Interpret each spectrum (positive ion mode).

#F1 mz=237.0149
**+++, over 50%** 61.011 [C2H5S+] / 152.016 [C7H6NOS+] / 177.012 [C8H5N2OS+] / 237.015 [C10H9N2OS2+ precursor]
**++, 10 to 50%** 86.006 [C3H4NS+] / 120.081 / 191.027 [C9H7N2OS+] / 193.973
**+, up to 10%** 58.995 [C2H3S+] / 60.991 / 67.054 / 79.054 / 81.070 / 91.054 / 93.070 / 95.086 / 110.071 / 164.016 [C8H6NOS+] / 166.087 / 195.988 / 203.027 / 219.137
Interpretation: Tentatively 2-(4,5-dihydro-1,3-thiazol-2-yl)-1,3-benzothiazol-6-ol, Oc1ccc2nc(C3=NCCS3)sc2c1 (C10H8N2OS2, [M+H]+). Retention 163 s.
Ranked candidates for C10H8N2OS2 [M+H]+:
2-(4,5-dihydro-1,3-thiazol-2-yl)-1,3-benzothiazol-6-ol, Oc1ccc2nc(C3=NCCS3)sc2c1, p=50%
2-(4,5-dihydro-1,3-thiazol-2-yl)-1,2-benzothiazol-3-one, O=c1c2ccccc2sn1C1=NCCS1, p=4%
2-(4,5-dihydro-1,3-thiazol-2-yl)-1,3-benzothiazol-4-ol, Oc1cccc2sc(C3=NCCS3)nc12, p=4%
something else, p=42%

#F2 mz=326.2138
**+++, over 50%** 81.070 [C6H9+]
**++, 10 to 50%** 67.054 [C5H7+] / 69.070 [C5H9+] / 79.054 [C6H7+] / 93.070 [C7H9+] / 95.085 [C7H11+] / 107.085 [C8H11+] / 109.101 [C8H13+] / 121.101 [C9H13+] / 122.027 [C3H8NO2S+] / 123.117 [C9H15+] / 135.117 [C10H15+] / 149.132 [C11H17+] / 326.218 [C18H32NO2S+ precursor]
**+, up to 10%** 55.055 [C4H7+] / 72.081 [C4H10N+] / 76.022 [C2H6NS+] / 83.086 [C6H11+] / 84.081 [C5H10N+] / 91.054 [C7H7+] / 137.133 [C10H17+] / 205.195 [C15H25+]
Interpretation: Tentatively S-farnesylcysteine, CC(C)=CCCC(C)=CCCC(C)=CCSCC(N)C(=O)O (C18H31NO2S, [M+H]+). Retention 165 s.
Ranked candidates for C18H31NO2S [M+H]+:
S-farnesylcysteine, CC(C)=CCCC(C)=CCCC(C)=CCSCC(N)C(=O)O, p=70%
CC(C)=CCCC(C)=CCCC(C)=CCNC(CS)C(=O)O, p=8%
something else, p=22%

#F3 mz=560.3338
**+++, over 50%** 86.096 [C5H12N+] / 104.107 [C5H14NO+] / 184.073 [C5H15NO4P+]
**++, 10 to 50%** 60.081 [C3H10N+] / 125.000 [C2H6O4P+] / 542.324 [C28H49NO7P+]
**+, up to 10%** 60.045 / 70.065 [C4H8N+] / 71.073 / 72.081 / 81.070 / 84.081 [C5H10N+] / 91.054 / 98.984 / 105.070 / 126.022 / 129.102 / 463.269 / 524.312
Interpretation: Likely formula C28H50NO8P ([M+H]+, ion C28H51NO8P+). Likely class: Glycerophospholipids. Retention 165 s.

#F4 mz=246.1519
**+++, over 50%** 229.126 [C12H21O2S+] / 246.152 [C12H24NO2S+ precursor]
**++, 10 to 50%** 55.055 [C4H7+] / 58.995 [C2H3S+] / 67.054 [C5H7+] / 69.070 [C5H9+] / 76.022 [C2H6NS+] / 81.070 [C6H9+] / 83.085 [C6H11+] / 86.990 [C3H3OS+] / 87.026 [C4H7S+] / 142.159 [C9H20N+] / 200.147 [C11H22NS+]
**+, up to 10%** 55.018 [C3H3O+] / 57.070 [C4H9+ from *CCCC] / 88.021 [C3H6NS+] / 88.039 [C3H6NO2+] / 101.042 [C5H9S+] / 105.000 [C3H5O2S+] / 116.053 [C5H10NS+] / 123.117 [C9H15+] / 157.104 [C9H17S+]
Interpretation: [M+H]+ of C12H23NO2S, probably 2-octyl-1,3-thiazolidine-4-carboxylic acid, CCCCCCCCC1NC(C(=O)O)CS1. Likely class: Carboxylic acids and derivatives. Retention 157 s.
Ranked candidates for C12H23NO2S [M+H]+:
2-octyl-1,3-thiazolidine-4-carboxylic acid, CCCCCCCCC1NC(C(=O)O)CS1, p=73%
something else, p=27%

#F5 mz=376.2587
**+++, over 50%** 376.259 [C21H34N3O3+ precursor]
**++, 10 to 50%** 57.070 [C4H9+ from *C(C)(C)C] / 302.186 [C17H24N3O2+]
**+, up to 10%** 125.071 [C6H9N2O+] / 126.055 [C6H8NO2+] / 191.118 / 208.144 [C11H18N3O+] / 209.128 [C11H17N2O2+] / 210.112 / 218.129 [C12H16N3O+] / 219.112 [C12H15N2O2+] / 260.152 / 275.175 [C16H23N2O2+ from *c1cc(NC(=O)C(C)(C)C)cc(NC(=O)C(C)(C)C)c1] / 292.202 [C16H26N3O2+ from *Nc1cc(NC(=O)C(C)(C)C)cc(NC(=O)C(C)(C)C)c1] / 293.186 [C16H25N2O3+] / 358.247
Interpretation: [M+H]+ of C21H33N3O3, probably CC(C)(C)C(=O)Nc1cc(NC(=O)C(C)(C)C)cc(NC(=O)C(C)(C)C)c1. Retention 168 s.
Ranked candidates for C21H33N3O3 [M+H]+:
CC(C)(C)C(=O)Nc1cc(NC(=O)C(C)(C)C)cc(NC(=O)C(C)(C)C)c1, p=75%
something else, p=25%

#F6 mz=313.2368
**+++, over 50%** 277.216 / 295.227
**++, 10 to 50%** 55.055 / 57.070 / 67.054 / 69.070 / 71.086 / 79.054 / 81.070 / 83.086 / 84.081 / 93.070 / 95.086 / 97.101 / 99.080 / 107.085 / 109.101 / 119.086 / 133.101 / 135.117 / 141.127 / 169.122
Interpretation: Precursor loses H2O to 295.227, 2 H2O to 277.216. Fragments with one fitting formula: 169.122 C10H17O2+, 141.127 C9H17O+, 135.117 C10H15+, 109.101 C8H13+, 107.085 C8H11+, 99.080 C6H11O+, 97.101 C7H13+, 95.086 C7H11+, 93.070 C7H9+, 84.081 C5H10N+, 83.086 C6H11+, 81.070 C6H9+, 79.054 C6H7+, 71.086 C5H11+, 69.070 C5H9+, 67.054 C5H7+, 57.070 C4H9+, 55.055 C4H7+. Retention 162 s.

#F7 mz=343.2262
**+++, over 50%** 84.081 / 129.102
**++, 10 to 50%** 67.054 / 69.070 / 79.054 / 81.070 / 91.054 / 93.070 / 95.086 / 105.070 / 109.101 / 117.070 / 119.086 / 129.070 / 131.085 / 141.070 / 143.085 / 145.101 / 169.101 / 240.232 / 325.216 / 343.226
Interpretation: Precursor loses H2O to 325.216. Fragments with one fitting formula: 169.101 C13H13+, 145.101 C11H13+, 143.085 C11H11+, 141.070 C11H9+, 131.085 C10H11+, 129.102 C6H13N2O+, 129.070 C10H9+, 119.086 C9H11+, 117.070 C9H9+, 109.101 C8H13+, 105.070 C8H9+, 95.086 C7H11+, 93.070 C7H9+, 91.054 C7H7+, 84.081 C5H10N+, 81.070 C6H9+, 79.054 C6H7+, 69.070 C5H9+, 67.054 C5H7+. Often a marker: 91.054 (benzyl or tropylium), 84.081 (lysine or pipecolate immonium); isomers are possible. Retention 162 s.

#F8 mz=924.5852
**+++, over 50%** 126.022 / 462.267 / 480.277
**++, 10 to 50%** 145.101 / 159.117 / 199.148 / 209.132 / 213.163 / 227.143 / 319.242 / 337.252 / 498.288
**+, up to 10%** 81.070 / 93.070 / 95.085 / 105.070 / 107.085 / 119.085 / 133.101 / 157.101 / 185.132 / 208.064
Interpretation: Fragments with one fitting formula: 159.117 C12H15+, 157.101 C12H13+, 145.101 C11H13+, 133.101 C10H13+, 119.085 C9H11+, 107.085 C8H11+, 105.070 C8H9+, 95.085 C7H11+, 93.070 C7H9+, 81.070 C6H9+. Retention 166 s.

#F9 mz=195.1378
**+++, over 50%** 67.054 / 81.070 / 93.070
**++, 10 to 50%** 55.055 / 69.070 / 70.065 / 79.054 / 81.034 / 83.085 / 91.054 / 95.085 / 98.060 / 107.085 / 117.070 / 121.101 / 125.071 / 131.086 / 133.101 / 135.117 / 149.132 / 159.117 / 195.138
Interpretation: Precursor loses 2 H2O to 159.117, CH2O2 to 149.132, C2H4O2 to 135.117. Fragments with one fitting formula: 149.132 C11H17+, 135.117 C10H15+, 133.101 C10H13+, 125.071 C6H9N2O+, 121.101 C9H13+, 107.085 C8H11+, 95.085 C7H11+, 93.070 C7H9+, 91.054 C7H7+, 83.085 C6H11+, 81.070 C6H9+, 81.034 C5H5O+, 79.054 C6H7+, 69.070 C5H9+, 67.054 C5H7+, 55.055 C4H7+. Often a marker: 91.054 (benzyl or tropylium); isomers are possible. Retention 156 s.

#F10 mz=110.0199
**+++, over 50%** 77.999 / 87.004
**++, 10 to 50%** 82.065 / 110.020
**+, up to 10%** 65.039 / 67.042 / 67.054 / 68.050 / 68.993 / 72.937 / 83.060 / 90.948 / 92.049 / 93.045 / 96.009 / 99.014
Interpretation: No confident match or formula. Retention 171 s.

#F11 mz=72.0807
**+++, over 50%** 55.055 [C4H7+] / 72.081 [C4H10N+ precursor]
**++, 10 to 50%** 57.058
**+, up to 10%** 53.039 / 55.018 / 56.050 [C3H6N+]
Interpretation: Ion formula C4H10N+; adduct and structure open. Retention 167 s.

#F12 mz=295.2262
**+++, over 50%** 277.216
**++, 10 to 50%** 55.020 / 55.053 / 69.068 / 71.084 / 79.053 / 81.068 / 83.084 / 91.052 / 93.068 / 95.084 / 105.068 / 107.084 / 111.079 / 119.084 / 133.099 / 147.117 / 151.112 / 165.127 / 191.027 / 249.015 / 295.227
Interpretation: Precursor loses H2O to 277.216. Fragments with one fitting formula: 165.127 C11H17O+, 151.112 C10H15O+, 147.117 C11H15+. Retention 159 s.

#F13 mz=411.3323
**+++, over 50%** 411.333 [C22H43N4O3+ precursor]
**++, 10 to 50%** 70.065 [C4H8N+] / 112.087 [C5H10N3+] / 116.071 [C5H10NO2+] / 158.092 [C6H12N3O2+] / 175.119 [C6H15N4O2+]
**+, up to 10%** 55.055 [C4H7+] / 60.056 / 67.054 [C5H7+] / 69.070 [C5H9+] / 71.049 [C4H7O+] / 72.081 [C4H10N+] / 81.070 [C6H9+] / 83.085 [C6H11+] / 84.081 [C5H10N+] / 93.070 [C7H9+] / 95.085 [C7H11+] / 115.087 [C5H11N2O+] / 121.101 [C9H13+] / 130.097 [C5H12N3O+] / 352.284 [C21H38NO3+] / 394.306 [C22H40N3O3+]
Interpretation: Tentatively the lipid FA 16:1 amide of arginine (C22H42N4O3, [M+H]+). Retention 167 s.

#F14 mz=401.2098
**+++, over 50%** 222.185 [C14H24NO+] / 308.168 [C17H26NO2S+]
**++, 10 to 50%** 58.995 [C2H3S+] / 69.070 [C5H9+] / 70.065 [C4H8N+] / 72.081 [C4H10N+] / 79.054 [C6H7+] / 81.070 [C6H9+] / 86.096 [C5H12N+] / 95.085 [C7H11+] / 116.016 [C4H6NOS+] / 145.061 [C5H9N2O3+] / 162.022 [C5H8NO3S+] / 179.048 / 223.169 [C14H23O2+] / 262.180 [C16H24NO2+] / 280.173 [C16H26NOS+] / 401.209 [C19H33N2O5S+ precursor]
**+, up to 10%** 57.070 [C4H9+] / 67.054 [C5H7+] / 71.086 [C5H11+] / 84.081 [C5H10N+]
Interpretation: Likely formula C19H32N2O5S ([M+H]+, ion C19H33N2O5S+). This scan alone may not settle the call. Retention 157 s.

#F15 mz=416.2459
**+++, over 50%** 86.096 [C5H12N+] / 132.011 [C4H6NO2S+] / 230.121 [C11H20NO2S+] / 277.216 [C18H29O2+] / 416.248 [C21H38NO5S+ precursor]
**++, 10 to 50%** 55.055 [C4H7+] / 67.054 [C5H7+] / 70.065 [C4H8N+] / 76.022 [C2H6NS+] / 79.054 [C6H7+] / 81.070 [C6H9+] / 83.085 [C6H11+] / 86.006 [C3H4NS+] / 93.070 [C7H9+] / 95.085 [C7H11+] / 97.101 [C7H13+] / 110.071 / 122.027 [C3H8NO2S+] / 125.096 [C8H13O+] / 187.078 [C9H15O2S+] / 295.227 [C18H31O3+] / 302.142 [C14H24NO4S+]
Interpretation: Likely formula C21H37NO5S ([M+H]+, ion C21H38NO5S+). Retention 157 s.

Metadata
Organism or sample type: Mus musculus
MS platform: Q Exactive
Study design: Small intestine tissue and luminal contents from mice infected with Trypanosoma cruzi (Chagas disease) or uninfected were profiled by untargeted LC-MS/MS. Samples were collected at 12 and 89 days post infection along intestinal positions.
Distance from anus: 50 cm
Treatment: Trypanosoma cruzi infection
Material: small intestine tissue
Method: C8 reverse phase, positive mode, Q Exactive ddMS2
Time: 89 days post infection
Setting: duodenum
Health: Chagas disease
Dataset: Mice GIMap Small-Intestine Positive
